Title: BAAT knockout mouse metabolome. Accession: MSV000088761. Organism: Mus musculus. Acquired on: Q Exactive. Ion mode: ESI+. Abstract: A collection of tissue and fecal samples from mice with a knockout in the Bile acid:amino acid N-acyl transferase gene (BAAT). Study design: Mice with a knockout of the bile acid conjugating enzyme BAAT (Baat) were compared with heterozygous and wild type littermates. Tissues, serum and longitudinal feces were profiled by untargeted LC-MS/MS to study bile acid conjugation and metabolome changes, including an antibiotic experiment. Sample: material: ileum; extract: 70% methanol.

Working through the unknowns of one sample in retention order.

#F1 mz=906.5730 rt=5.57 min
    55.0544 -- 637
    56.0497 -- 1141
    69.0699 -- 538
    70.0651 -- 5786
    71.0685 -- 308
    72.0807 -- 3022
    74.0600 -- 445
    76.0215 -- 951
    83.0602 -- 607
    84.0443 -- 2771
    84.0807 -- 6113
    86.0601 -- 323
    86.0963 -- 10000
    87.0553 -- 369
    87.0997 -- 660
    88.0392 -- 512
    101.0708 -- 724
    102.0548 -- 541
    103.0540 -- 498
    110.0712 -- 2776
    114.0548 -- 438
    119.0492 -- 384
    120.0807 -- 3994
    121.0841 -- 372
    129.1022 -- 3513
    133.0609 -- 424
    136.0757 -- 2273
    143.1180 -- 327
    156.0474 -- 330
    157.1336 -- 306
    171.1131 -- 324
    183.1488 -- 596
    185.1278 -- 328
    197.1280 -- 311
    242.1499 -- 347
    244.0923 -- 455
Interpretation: By mass alone: 129.1022 C6H13N2O+, 120.0807 C8H10N+, 110.0712 C5H8N3+, 86.0963 C5H12N+, 84.0807 C5H10N+, 84.0443 C4H6NO+, 72.0807 C4H10N+, 70.0651 C4H8N+.

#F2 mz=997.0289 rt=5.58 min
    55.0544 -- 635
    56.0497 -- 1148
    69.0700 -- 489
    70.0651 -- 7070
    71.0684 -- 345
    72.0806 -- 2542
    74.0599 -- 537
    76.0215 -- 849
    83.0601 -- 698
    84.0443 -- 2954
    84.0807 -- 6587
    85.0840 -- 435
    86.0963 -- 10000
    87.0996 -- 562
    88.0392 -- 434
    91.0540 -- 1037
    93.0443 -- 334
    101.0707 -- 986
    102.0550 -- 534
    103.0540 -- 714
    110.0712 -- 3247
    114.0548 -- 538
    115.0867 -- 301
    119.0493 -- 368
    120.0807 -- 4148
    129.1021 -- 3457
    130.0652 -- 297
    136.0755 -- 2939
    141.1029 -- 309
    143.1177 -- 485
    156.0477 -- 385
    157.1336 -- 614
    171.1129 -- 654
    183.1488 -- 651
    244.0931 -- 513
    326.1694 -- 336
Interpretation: By mass alone: 136.0755 C8H10NO+, 129.1021 C6H13N2O+, 120.0807 C8H10N+, 110.0712 C5H8N3+, 86.0963 C5H12N+, 84.0807 C5H10N+, 84.0443 C4H6NO+, 70.0651 C4H8N+.

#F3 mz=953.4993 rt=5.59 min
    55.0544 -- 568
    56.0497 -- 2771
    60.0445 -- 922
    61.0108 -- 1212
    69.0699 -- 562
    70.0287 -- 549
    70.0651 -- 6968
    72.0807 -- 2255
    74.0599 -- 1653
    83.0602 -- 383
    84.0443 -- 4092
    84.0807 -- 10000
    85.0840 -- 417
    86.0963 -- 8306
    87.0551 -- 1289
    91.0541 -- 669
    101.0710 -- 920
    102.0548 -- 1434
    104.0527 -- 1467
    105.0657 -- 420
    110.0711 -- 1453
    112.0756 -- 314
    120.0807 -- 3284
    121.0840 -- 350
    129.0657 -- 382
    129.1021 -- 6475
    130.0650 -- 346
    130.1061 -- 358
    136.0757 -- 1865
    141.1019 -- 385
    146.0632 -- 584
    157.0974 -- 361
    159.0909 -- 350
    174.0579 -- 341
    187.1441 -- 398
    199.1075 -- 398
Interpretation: By mass alone: 129.1021 C6H13N2O+, 120.0807 C8H10N+, 86.0963 C5H12N+, 84.0807 C5H10N+, 84.0443 C4H6NO+, 72.0807 C4H10N+, 70.0651 C4H8N+, 56.0497 C3H6N+.

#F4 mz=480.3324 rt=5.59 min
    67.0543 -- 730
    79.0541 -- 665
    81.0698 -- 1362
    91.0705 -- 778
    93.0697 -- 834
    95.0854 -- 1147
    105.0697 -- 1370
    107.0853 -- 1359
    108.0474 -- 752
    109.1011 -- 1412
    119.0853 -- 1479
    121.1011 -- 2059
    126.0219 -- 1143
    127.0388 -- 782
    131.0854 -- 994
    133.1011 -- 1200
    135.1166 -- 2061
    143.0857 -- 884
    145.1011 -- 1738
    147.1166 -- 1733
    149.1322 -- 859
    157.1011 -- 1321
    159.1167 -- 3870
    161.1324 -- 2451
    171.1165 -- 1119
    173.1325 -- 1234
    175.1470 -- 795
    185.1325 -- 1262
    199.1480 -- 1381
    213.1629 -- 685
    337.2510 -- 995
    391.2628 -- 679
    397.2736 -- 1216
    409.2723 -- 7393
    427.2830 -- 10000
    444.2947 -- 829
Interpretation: Ion formula probably C27H46NO6+. Class: Steroids and steroid derivatives. A better scan would help confirm this. (p = 0.74)

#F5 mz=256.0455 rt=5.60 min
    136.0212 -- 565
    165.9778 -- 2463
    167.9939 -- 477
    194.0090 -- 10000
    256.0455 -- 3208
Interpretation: [M+H]+ of C11H13NO2S2, probably 2-[2-(1,3-benzothiazol-2-ylsulfanyl)ethoxy]ethanol, OCCOCCSc1nc2ccccc2s1. Class: Benzothiazoles. (p = 0.79).
Ranked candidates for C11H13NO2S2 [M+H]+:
  0.79 2-[2-(1,3-benzothiazol-2-ylsulfanyl)ethoxy]ethanol, OCCOCCSc1nc2ccccc2s1
  0.21 something else

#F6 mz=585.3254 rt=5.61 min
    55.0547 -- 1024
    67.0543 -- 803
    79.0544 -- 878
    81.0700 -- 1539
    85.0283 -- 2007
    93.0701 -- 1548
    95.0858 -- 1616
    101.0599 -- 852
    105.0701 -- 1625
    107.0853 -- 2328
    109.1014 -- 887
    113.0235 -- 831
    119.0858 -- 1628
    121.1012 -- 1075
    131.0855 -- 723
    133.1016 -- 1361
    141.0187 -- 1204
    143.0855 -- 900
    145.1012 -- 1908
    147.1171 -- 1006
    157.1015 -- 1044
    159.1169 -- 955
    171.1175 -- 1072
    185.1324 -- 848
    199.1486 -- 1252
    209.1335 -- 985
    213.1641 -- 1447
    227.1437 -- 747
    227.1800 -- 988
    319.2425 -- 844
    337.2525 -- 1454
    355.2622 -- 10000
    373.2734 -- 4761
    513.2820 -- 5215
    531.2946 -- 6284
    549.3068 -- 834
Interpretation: Losses from the precursor: 3 H2O to 531.2946. [M+H]+ of C30H48O11; probably Cholic acid glucuronide, CC(CCC(=O)O)C1CCC2C3C(O)CC4CC(OC5OC(C(=O)O)C(O)C(O)C5O)CCC4(C)C3CC(O)C12C or a near isomer. Class: Steroids and steroid derivatives. (p = 0.85)

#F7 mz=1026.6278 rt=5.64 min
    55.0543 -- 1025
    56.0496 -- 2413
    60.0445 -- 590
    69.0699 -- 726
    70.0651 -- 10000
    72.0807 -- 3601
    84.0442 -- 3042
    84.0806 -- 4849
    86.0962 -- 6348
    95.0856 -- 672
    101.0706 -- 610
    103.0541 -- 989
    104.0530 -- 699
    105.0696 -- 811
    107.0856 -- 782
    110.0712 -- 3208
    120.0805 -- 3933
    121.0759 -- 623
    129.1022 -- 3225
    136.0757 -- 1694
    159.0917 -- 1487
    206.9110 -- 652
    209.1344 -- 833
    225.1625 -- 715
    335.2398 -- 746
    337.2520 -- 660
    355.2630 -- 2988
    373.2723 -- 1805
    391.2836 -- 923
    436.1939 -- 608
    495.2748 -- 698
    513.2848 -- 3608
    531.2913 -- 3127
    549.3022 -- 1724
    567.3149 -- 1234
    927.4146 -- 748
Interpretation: By mass alone: 129.1022 C6H13N2O+, 120.0805 C8H10N+, 110.0712 C5H8N3+, 86.0962 C5H12N+, 84.0806 C5H10N+, 84.0442 C4H6NO+, 72.0807 C4H10N+, 70.0651 C4H8N+.

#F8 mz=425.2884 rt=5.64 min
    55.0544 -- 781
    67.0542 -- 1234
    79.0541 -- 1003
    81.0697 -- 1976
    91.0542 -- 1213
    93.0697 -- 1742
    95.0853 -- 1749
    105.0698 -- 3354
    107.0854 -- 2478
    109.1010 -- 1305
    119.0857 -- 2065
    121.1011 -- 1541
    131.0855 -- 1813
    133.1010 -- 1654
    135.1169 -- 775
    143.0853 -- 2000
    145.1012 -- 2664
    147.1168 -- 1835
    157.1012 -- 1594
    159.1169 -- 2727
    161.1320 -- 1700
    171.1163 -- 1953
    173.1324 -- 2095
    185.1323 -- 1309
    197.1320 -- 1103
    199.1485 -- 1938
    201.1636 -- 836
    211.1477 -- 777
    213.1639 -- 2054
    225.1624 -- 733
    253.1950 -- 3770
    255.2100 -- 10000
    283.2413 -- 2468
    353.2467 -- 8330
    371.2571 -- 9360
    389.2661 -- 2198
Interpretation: Losses from the precursor: 3 H2O to 371.2571. Likely formula C24H40O6 ([M+H]+, ion C24H41O6+). Class: Steroids and steroid derivatives. (p = 0.93)

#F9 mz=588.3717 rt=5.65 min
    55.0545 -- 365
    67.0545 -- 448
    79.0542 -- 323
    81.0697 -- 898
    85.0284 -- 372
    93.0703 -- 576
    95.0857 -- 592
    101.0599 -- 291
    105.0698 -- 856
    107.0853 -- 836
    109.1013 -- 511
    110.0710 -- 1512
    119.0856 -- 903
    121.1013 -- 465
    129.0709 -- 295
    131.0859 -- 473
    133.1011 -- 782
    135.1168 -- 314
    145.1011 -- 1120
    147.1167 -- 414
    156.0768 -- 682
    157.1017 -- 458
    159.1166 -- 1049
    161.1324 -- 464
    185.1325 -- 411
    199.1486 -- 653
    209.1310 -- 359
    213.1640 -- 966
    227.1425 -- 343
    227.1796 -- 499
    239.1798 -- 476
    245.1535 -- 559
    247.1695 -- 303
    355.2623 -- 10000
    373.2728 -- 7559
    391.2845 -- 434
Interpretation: Ion formula C30H54NO10+; adduct and structure open. Much of the strong signal is not assigned to this ion.

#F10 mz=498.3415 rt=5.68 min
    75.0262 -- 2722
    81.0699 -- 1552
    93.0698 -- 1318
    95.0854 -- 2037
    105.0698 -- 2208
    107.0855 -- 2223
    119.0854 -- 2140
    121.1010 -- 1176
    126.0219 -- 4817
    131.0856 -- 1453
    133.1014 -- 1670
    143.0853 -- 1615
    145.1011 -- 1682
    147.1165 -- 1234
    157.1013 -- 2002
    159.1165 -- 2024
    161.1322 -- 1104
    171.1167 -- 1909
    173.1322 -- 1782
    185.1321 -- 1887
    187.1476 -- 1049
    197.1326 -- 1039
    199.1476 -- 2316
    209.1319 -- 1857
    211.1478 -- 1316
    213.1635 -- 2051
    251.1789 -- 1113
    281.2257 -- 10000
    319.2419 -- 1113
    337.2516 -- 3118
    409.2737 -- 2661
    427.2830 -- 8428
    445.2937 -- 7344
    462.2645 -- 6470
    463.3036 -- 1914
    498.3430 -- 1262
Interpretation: Losses from the precursor: H2O + NH3 to 463.3036. Ion formula probably C27H48NO7+. Class: Steroids and steroid derivatives. (p = 0.69)

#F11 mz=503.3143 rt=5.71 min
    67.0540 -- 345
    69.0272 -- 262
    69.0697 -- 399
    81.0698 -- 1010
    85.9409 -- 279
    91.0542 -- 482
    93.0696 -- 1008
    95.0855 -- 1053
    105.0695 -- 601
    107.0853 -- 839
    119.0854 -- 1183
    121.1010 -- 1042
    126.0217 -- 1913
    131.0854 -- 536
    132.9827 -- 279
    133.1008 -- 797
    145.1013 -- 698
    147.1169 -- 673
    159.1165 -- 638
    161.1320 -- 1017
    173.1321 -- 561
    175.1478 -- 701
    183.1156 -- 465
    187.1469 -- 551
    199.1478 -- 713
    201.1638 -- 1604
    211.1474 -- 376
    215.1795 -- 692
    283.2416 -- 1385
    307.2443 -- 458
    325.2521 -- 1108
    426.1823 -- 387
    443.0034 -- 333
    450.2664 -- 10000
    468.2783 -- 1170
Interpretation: Losses from the precursor: H2O + NH3 to 468.2783. [M+NH4]+ of C25H43NO6S; best candidate, uncertain: CC(CC(=O)NCCS(=O)(=O)O)C1CCC2C3C(O)CC4CC(O)CCC4(C)C3CCC12C. Class: Steroids and steroid derivatives. (p = 0.60).
Ranked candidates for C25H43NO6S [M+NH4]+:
  0.60 CC(CC(=O)NCCS(=O)(=O)O)C1CCC2C3C(O)CC4CC(O)CCC4(C)C3CCC12C
  0.08 CC(CC(=O)NCCS(=O)(=O)O)C1CCC2C1C(C)CC1C2C(O)CC2CC(O)CCC21C
  0.32 something else

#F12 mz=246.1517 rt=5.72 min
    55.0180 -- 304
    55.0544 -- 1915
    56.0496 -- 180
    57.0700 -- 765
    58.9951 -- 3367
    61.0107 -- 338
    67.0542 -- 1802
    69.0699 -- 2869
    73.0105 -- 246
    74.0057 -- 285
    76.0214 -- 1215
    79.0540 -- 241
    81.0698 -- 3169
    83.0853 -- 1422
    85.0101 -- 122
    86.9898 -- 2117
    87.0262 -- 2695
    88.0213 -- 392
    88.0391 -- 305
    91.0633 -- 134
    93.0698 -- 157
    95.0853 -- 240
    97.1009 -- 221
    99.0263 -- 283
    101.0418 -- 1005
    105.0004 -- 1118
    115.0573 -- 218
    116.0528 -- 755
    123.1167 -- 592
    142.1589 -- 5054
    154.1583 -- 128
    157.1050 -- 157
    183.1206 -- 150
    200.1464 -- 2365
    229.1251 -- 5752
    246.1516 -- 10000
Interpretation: Losses from the precursor: NH3 to 229.1251, CH2O2 to 200.1464. [M+H]+ of C12H23NO2S, probably 2-octyl-1,3-thiazolidine-4-carboxylic acid, CCCCCCCCC1NC(C(=O)O)CS1. Class: Carboxylic acids and derivatives. (p = 0.70).
Ranked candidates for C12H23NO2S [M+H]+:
  0.70 2-octyl-1,3-thiazolidine-4-carboxylic acid, CCCCCCCCC1NC(C(=O)O)CS1
  0.30 something else

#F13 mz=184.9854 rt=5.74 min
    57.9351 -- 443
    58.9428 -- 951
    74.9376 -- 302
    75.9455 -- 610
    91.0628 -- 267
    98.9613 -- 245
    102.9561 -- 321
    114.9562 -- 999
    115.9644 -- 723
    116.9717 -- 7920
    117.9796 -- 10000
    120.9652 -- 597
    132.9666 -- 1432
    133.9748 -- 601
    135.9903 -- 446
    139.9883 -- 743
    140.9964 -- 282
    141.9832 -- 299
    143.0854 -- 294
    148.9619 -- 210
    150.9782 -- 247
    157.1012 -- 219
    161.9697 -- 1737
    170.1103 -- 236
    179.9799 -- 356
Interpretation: Likely inorganic or metal-containing ion. (p = 0.80)

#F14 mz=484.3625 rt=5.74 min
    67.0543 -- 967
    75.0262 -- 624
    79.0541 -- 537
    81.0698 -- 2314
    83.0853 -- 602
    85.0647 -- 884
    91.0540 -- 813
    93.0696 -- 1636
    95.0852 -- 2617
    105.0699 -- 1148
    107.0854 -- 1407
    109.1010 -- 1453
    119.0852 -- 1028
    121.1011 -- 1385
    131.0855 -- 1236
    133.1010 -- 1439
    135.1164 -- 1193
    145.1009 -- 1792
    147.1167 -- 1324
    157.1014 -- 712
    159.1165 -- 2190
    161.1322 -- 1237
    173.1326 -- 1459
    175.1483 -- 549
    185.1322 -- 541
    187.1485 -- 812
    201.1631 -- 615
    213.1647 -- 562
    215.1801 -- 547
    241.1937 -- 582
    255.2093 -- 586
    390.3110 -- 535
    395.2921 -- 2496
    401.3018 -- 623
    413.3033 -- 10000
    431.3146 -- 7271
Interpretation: [M+NH4]+ of C27H46O6; probably CC(CCCC(CO)C(=O)O)C1CCC2C3C(O)CC4CC(O)CCC4(C)C3CC(O)C12C or a near isomer. Class: Steroids and steroid derivatives. (p = 0.87).
Ranked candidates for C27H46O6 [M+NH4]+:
  0.09 CC(CCC(O)C(C)C(=O)O)C1CCC2C3C(O)CC4CC(O)CCC4(C)C3CC(O)C12C
  0.08 CC(CCCC(CO)C(=O)O)C1CCC2C3C(O)CC4CC(O)CCC4(C)C3CC(O)C12C
  0.03 CC(CCCC(C)C1CCC2C3C(O)CC4CC(O)CC(O)C4(C)C3CC(O)C12C)C(=O)O
  0.80 something else

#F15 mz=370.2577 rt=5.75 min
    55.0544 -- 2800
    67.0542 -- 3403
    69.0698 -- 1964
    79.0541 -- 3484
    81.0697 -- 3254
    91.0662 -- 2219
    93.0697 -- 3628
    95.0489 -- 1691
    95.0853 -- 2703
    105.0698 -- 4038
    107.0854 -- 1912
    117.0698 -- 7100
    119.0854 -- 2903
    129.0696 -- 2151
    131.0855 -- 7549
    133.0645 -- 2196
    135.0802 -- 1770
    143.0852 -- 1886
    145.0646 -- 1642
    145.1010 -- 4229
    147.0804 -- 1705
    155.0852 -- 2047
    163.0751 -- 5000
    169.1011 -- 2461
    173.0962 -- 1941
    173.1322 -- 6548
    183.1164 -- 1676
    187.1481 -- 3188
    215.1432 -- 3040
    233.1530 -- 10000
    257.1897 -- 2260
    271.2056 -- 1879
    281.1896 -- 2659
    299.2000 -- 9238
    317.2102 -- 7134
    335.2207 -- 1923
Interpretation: Losses from the precursor: H2O + NH3 to 335.2207. Ion formula C20H36NO5+; adduct and structure open. Class: Fatty Acyls. (p = 1.00)

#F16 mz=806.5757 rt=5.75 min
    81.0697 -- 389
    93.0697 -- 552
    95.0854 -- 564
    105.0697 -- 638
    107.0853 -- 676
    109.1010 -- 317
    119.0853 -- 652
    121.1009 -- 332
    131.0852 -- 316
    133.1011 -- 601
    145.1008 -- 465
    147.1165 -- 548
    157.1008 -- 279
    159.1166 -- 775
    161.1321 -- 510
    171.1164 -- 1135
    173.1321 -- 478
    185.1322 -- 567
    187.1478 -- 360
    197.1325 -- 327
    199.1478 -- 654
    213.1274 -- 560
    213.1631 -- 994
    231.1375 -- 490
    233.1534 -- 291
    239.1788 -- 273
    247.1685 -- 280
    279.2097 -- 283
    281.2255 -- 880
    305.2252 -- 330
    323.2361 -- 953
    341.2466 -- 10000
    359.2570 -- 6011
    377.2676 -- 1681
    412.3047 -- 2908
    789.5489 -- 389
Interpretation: By mass alone: 171.1164 C13H15+, 159.1166 C12H15+, 133.1011 C10H13+, 119.0853 C9H11+, 107.0853 C8H11+, 105.0697 C8H9+, 95.0854 C7H11+, 93.0697 C7H9+.
